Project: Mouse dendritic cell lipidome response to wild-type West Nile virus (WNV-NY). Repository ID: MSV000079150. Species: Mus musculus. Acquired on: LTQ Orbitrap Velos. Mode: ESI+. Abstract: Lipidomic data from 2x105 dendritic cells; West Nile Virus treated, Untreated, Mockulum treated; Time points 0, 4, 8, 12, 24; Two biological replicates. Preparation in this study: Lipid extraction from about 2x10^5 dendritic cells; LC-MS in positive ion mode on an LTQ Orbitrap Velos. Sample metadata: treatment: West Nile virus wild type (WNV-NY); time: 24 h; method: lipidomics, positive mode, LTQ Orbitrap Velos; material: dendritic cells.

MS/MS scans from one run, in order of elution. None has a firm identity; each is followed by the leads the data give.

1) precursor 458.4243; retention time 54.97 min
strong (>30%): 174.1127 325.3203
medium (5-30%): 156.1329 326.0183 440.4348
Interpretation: Best ion formula, uncertain: C27H56NO4+. A better scan would help confirm this.

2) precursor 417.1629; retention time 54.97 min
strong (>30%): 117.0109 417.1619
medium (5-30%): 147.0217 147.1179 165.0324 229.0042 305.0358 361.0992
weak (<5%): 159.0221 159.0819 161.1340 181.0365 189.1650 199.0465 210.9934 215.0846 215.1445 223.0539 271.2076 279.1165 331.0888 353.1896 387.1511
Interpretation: Tentatively CC(C)(C)c1ccc(OP2OCC3(COP(O)OC3)CO2)c(C(C)(C)C)c1 or a related isomer (C19H30O6P2, [M+H]+). Confidence 0.52.
Structure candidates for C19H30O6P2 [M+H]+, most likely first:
  CC(C)(C)c1ccc(OP2OCC3(COP(O)OC3)CO2)c(C(C)(C)C)c1 (35%)
  CC(C)(C)c1cccc(C(C)(C)C)c1OP1OCC2(COP(O)OC2)CO1 (in silico) (3%)
  other (62%)
Annotated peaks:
  417.1619 precursor
  387.1511 C18H29O5P2+ loss of CH2O
  361.0992 C15H23O6P2+ loss of C4H8
  331.0888 C14H21O5P2+ loss of C5H10O
  305.0358 C11H15O6P2+ loss of C8H16
  279.1165 C15H20O3P+ loss of C4H11O3P
  229.0042 C5H11O6P2+ loss of C14H20
  223.0539 C11H12O3P+ loss of C8H19O3P
  215.1445 C15H19O+
  215.0846 C10H16O3P+
  210.9934 C5H9O5P2+
  159.0221 C6H8O3P+
  147.1179 C11H15+
  147.0217 C5H8O3P+

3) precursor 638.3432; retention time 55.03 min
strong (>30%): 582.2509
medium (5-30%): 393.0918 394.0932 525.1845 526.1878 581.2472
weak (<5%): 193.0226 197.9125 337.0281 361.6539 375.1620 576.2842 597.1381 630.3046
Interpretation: Best ion formula, uncertain: C33H54NO7P2+. Another ion of the same compound would help confirm this. Some main peaks are unassigned, so the spectrum may be mixed.

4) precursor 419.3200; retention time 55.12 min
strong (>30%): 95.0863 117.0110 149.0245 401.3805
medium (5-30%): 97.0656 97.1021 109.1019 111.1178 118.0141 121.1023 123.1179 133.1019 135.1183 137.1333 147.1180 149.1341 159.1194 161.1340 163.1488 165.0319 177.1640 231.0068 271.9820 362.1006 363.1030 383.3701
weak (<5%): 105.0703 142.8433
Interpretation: Best ion formula, uncertain: C26H43O4+. Confidence 0.58.
Annotated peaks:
  163.1488 C12H19+
  161.1340 C12H17+
  149.1341 C11H17+
  149.0245 C8H5O3+
  147.1180 C11H15+
  137.1333 C10H17+
  135.1183 C10H15+
  133.1019 C10H13+
  123.1179 C9H15+
  121.1023 C9H13+
  111.1178 C8H15+
  109.1019 C8H13+
  105.0703 C8H9+
  97.1021 C7H13+
  97.0656 C6H9O+
  95.0863 C7H11+

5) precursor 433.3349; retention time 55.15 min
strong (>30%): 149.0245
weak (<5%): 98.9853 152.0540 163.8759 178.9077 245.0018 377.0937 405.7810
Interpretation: Ranked ion formulas (unconfirmed): C27H45O4+ 0.54. Top candidate: [M+H]+ of C27H44O4.

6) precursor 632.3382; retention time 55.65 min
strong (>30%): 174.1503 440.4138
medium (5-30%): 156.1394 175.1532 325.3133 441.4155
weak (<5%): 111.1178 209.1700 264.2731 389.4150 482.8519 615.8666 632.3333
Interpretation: Small ions: 174.1503 C9H20NO2+, 156.1394 C9H18NO+.

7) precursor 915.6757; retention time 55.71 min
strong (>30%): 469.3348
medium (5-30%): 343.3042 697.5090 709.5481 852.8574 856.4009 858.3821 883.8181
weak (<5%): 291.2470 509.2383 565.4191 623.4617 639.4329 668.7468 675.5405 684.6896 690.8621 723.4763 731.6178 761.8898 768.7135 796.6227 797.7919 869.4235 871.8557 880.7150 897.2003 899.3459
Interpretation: Best ion formula, uncertain: C56H92NaO8+. Confidence 0.58.
Annotated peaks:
  709.5481 C45H73O6+
  469.3348 C30H45O4+

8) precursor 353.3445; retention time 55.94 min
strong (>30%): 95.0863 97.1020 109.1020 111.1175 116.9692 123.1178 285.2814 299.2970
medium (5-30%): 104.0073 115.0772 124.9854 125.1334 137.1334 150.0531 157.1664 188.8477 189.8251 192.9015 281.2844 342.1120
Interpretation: Best ion formula, uncertain: C23H45O2+. Confidence 0.81.
Annotated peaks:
  299.2970 C19H39O2+ loss of C4H6
  285.2814 C18H37O2+ loss of C5H8
  137.1334 C10H17+
  125.1334 C9H17+
  123.1178 C9H15+
  115.0772 C6H11O2+
  111.1175 C8H15+
  109.1020 C8H13+
  97.1020 C7H13+
  95.0863 C7H11+

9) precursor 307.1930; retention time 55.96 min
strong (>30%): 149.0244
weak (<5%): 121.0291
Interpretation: C18H27O4+; most likely C18H26O4 as [M+H]+. No structure assigned. Likely class: Benzene and substituted derivatives. Confidence 1.00.
Structure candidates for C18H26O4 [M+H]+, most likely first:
  Dipentyl phthalate, CCCCCOC(=O)c1ccccc1C(=O)OCCCCC (30%)
  Diisopentyl phthalate, CC(C)CCOC(=O)c1ccccc1C(=O)OCCC(C)C (4%)
  1-O-butyl 2-O-hexyl benzene-1,2-dicarboxylate, CCCCCCOC(=O)c1ccccc1C(=O)OCCCC (3%)
  other (63%)
Annotated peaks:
  149.0244 C8H5O3+ loss of C10H22O

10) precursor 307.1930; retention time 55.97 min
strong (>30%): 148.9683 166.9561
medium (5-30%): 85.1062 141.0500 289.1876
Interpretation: The ion is C18H27O4+. A better scan would help confirm this. Some main peaks are unassigned, so the spectrum may be mixed.

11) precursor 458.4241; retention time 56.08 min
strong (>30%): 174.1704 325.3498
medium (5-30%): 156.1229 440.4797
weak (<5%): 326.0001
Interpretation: The ion is C27H56NO4+. Likely class: Fatty Acyls. A better scan would help confirm this. Confidence 0.97.
Annotated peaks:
  325.3498 C22H45O+ loss of C5H11NO3

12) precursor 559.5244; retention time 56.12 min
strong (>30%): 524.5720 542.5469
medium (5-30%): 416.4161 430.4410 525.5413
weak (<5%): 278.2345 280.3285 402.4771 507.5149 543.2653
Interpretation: Reads as inorganic or metal-containing ion. Confidence 0.80.

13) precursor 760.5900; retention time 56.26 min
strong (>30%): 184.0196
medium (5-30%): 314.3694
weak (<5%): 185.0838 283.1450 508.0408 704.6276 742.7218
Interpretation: Best ion formula, uncertain: C42H83NO8P+. A better scan would help confirm this.

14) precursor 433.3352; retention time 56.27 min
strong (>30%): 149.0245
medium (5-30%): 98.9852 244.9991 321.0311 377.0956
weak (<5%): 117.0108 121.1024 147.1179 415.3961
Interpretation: Ranked ion formulas (unconfirmed): C27H45O4+ 0.76. Top candidate: [M+H]+ of C27H44O4.

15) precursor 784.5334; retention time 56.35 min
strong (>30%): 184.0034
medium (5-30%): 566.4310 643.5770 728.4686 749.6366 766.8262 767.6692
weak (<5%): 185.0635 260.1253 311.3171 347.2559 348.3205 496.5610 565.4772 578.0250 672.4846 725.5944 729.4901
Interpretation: Best ion formula, uncertain: C48H70N3O6+. Another ion of the same compound would help confirm this.

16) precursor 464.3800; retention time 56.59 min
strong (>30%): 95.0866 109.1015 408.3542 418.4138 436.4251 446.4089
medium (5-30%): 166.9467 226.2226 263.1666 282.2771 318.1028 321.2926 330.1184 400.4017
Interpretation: Small ions: 109.1015 C8H13+, 95.0866 C7H11+.

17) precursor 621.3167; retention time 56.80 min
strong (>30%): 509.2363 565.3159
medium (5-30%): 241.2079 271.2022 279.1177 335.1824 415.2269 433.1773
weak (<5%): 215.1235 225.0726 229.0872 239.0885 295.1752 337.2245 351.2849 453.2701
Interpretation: The ion is C33H51O7P2+. A better scan would help confirm this.

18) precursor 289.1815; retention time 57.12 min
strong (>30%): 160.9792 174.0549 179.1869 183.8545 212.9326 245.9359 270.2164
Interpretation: Best ion formula, uncertain: C18H25O3+. A better scan would help confirm this.

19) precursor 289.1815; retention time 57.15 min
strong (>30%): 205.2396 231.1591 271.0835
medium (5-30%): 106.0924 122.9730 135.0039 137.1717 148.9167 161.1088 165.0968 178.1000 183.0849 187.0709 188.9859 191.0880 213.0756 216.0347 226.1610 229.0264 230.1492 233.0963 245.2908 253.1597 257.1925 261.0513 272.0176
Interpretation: Best ion formula, uncertain: C18H25O3+. A better scan would help confirm this. Some main peaks are unassigned, so the spectrum may be mixed.
